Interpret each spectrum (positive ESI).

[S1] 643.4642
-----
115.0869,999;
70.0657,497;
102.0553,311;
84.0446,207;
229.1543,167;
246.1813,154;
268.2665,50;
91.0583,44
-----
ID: Small ions: 115.0869 C5H11N2O+, 102.0553 C4H8NO2+, 84.0446 C4H6NO+, 70.0657 C4H8N+. Often a marker: 84.0446 (glutamate or glutamine fragment), 70.0657 (proline immonium); isomers are possible. RT = 299 s

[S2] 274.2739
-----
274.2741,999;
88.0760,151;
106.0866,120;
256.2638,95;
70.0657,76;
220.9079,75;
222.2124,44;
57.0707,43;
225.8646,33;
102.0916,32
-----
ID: [M+H]+ of C16H35NO2; a weak lead is Lauryldiethanolamine, CCCCCCCCCCCCN(CCO)CCO or something close to it. RT = 262 s.
Structure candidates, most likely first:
- Lauryldiethanolamine, CCCCCCCCCCCCN(CCO)CCO as [M+H]+ (0.34)
- Palmitic acid, CCCCCCCCCCCCCCCC(=O)O as [M+NH4]+ (0.23)
- none of these (0.43)
Assigned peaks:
- 57.0707 = C4H9+
- 70.0657 = C4H8N+
- 88.0760 = C4H10NO+
- 102.0916 = C5H12NO+
- 106.0866 = C4H12NO2+
- 256.2638 = C16H34NO+ loss of H2O
- 274.2741 = C16H36NO2+ precursor

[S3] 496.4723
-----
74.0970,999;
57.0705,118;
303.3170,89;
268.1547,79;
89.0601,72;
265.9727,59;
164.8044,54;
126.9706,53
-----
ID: Best ion formula, uncertain: C31H62NO3+. RT = 382 s.
Assigned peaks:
- 57.0705 = C4H9+
- 74.0970 = C4H12N+

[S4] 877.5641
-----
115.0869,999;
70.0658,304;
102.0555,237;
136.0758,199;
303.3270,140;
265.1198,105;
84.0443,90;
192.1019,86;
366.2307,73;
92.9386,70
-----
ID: Small ions: 136.0758 C8H10NO+, 115.0869 C5H11N2O+, 102.0555 C4H8NO2+, 84.0443 C4H6NO+, 70.0658 C4H8N+. Often a marker: 136.0758 (tyrosine immonium), 70.0658 (proline immonium); isomers are possible. RT = 309 s

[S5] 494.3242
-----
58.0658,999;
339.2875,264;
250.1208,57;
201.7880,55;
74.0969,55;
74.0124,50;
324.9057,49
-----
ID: C24H49NO7P+; most likely C24H48NO7P as [M+H]+. No structure assigned. Class: Glycerophospholipids. A better scan would help confirm this. RT = 338 s.
Structure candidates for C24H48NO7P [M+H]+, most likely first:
- CCCCCCCCC=CCCCCCCCC(=O)OCC(O)COP(=O)(O)OCCNC (in silico) (0.14)
- CCCCCCCCC=CCCCCCCCC(=O)OC(CO)COP(=O)(O)OCCNC (in silico) (0.06)
- none of these (0.80)
Assigned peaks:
- 58.0658 = C3H8N+
- 74.0969 = C4H12N+
- 250.1208 = C10H21NO4P+

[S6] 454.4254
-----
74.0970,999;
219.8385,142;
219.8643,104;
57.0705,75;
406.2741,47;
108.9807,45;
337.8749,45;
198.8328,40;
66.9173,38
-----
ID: Best ion formula, uncertain: C28H56NO3+. RT = 371 s.
Assigned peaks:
- 57.0705 = C4H9+
- 74.0970 = C4H12N+

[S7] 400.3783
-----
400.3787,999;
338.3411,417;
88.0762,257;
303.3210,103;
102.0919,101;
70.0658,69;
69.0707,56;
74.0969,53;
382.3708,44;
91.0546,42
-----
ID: C24H50NO3+; most likely C24H49NO3 as [M+H]+. No structure assigned. RT = 315 s.
Structure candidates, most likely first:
- CCCCCCCCC=CCCCCCCCCN(CCO)CCOCCO as [M+H]+ (0.34)
- tris(2-hydroxyethyl)-[(Z)-octadec-9-enyl]azanium, CCCCCCCCC=CCCCCCCCC[N+](CCO)(CCO)CCO as [M]+ (0.04)
- none of these (0.62)
Assigned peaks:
- 69.0707 = C5H9+
- 70.0658 = C4H8N+
- 74.0969 = C4H12N+
- 88.0762 = C4H10NO+
- 91.0546 = C7H7+
- 102.0919 = C5H12NO+
- 400.3787 = C24H50NO3+ precursor

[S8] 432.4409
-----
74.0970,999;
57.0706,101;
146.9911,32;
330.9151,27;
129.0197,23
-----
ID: Small ions: 74.0970 C4H12N+, 57.0706 C4H9+. RT = 407 s

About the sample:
Listed for the study as a whole: Botrytis cinerea, Bacillus subtilis
Acquired on: Q Exactive HF
Sample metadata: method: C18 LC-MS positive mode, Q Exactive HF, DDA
Project: Botrytis-Bacillus - Interaction
Tags: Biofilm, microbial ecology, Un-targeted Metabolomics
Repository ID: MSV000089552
